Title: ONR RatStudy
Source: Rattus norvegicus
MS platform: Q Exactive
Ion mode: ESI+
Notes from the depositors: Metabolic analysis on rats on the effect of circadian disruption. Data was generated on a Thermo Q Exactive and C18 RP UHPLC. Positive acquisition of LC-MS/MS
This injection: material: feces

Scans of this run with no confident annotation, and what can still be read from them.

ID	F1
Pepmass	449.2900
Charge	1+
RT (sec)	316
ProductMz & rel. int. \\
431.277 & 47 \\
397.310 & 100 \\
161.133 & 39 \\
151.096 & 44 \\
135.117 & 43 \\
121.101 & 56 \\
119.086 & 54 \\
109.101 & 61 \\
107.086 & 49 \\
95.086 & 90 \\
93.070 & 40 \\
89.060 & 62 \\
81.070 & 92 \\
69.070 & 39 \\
Main product ions: 95.086 C7H11+, 81.070 C6H9+. Ion formula probably C26H41O6+.

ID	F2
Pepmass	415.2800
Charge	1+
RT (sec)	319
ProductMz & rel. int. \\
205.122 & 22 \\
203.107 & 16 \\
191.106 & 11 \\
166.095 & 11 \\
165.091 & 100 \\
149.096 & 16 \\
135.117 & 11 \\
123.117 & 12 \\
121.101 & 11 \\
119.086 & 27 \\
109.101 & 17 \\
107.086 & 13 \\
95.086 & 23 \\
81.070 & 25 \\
Fragment formulas: 205.122 C13H17O2+, 165.091 C10H13O2+, 119.086 C9H11+, 109.101 C8H13+, 95.086 C7H11+, 81.070 C6H9+. Ion formula probably C24H40NaO4+.
Structure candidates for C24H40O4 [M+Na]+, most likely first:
Isodeoxycholic acid, CC(CCC(=O)O)C1CCC2C3C(O)CC4CCCCC4(C)C3CC(O)C12C 7%
CC(CCC(=O)O)C1CCC2C3CCC4CC(O)CCC4(C)C3C(O)CC12C 6%
CC(CCC(=O)O)C1CCC2C3CCC4(O)CC(O)CCC4(C)C3CCC12C 6%
CC(CCC(=O)O)C1CC(O)C2C3CCC4CC(O)CCC4(C)C3CCC12C 4%
1beta,3alpha-Dihydroxy-5beta-cholan-24-oic Acid, CC(CCC(=O)O)C1CCC2C3CCC4CC(O)CC(O)C4(C)C3CCC12C 4%
none of these 73%

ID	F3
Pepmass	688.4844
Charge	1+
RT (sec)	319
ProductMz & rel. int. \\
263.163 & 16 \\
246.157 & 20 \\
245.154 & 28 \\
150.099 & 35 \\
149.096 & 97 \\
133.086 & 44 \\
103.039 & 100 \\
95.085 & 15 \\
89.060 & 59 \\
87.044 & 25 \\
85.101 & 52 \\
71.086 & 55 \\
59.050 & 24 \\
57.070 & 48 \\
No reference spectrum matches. Formula: undetermined. Small ions: 103.039 C4H7O3+, 89.060 C4H9O2+, 85.101 C6H13+, 71.086 C5H11+, 57.070 C4H9+.

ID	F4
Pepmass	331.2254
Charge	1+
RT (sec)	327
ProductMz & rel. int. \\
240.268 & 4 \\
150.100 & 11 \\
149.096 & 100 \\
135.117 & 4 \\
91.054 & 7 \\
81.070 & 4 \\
Main product ions: 149.096 C10H13O+, 135.117 C10H15+, 91.054 C7H7+. Ion formula probably C21H31O3+.
Structure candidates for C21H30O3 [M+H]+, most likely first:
Totarol-19-Carboxylic Acid, Methyl Ester, COC(=O)C1(C)CCCC2(C)c3ccc(O)c(C(C)C)c3CCC12 5%
COC(=O)C1(C)CCCC2(C)Oc3ccc(C(C)C)cc3CCC21 4%
COC(=O)C1(C)CCCC2(C)c3cc(O)c(C(C)C)cc3CCC12 4%
none of these 87%

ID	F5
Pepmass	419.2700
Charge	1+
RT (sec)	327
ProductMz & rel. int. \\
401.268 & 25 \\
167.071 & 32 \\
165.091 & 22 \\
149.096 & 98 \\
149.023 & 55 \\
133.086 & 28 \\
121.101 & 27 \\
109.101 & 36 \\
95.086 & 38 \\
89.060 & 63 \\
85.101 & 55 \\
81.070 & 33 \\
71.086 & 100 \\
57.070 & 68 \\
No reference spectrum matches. Formula: undetermined. Small ions: 95.086 C7H11+, 89.060 C4H9O2+, 85.101 C6H13+, 71.086 C5H11+, 57.070 C4H9+.

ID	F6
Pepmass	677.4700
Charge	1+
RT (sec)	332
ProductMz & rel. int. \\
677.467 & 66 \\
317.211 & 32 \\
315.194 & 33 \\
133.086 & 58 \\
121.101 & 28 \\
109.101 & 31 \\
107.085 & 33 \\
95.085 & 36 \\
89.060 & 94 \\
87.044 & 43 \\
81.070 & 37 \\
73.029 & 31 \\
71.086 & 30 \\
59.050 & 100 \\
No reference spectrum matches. Formula: undetermined. Small ions: 95.085 C7H11+, 89.060 C4H9O2+, 87.044 C4H7O2+, 81.070 C6H9+, 59.050 C3H7O+.

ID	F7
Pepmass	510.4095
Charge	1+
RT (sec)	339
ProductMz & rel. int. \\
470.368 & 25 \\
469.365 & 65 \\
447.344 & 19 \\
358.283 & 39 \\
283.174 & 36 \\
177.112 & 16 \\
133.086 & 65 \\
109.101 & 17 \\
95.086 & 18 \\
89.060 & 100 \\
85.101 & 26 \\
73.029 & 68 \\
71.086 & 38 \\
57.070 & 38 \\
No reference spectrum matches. Formula: undetermined. Small ions: 89.060 C4H9O2+, 85.101 C6H13+, 73.029 C3H5O2+, 71.086 C5H11+, 57.070 C4H9+.

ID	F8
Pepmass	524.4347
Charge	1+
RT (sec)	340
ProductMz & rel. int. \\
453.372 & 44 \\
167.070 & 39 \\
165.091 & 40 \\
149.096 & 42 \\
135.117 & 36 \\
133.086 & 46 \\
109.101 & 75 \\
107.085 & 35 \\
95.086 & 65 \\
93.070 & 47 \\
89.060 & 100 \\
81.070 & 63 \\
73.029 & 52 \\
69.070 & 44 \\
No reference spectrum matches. Formula: undetermined. Small ions: 109.101 C8H13+, 95.086 C7H11+, 89.060 C4H9O2+, 81.070 C6H9+, 73.029 C3H5O2+.
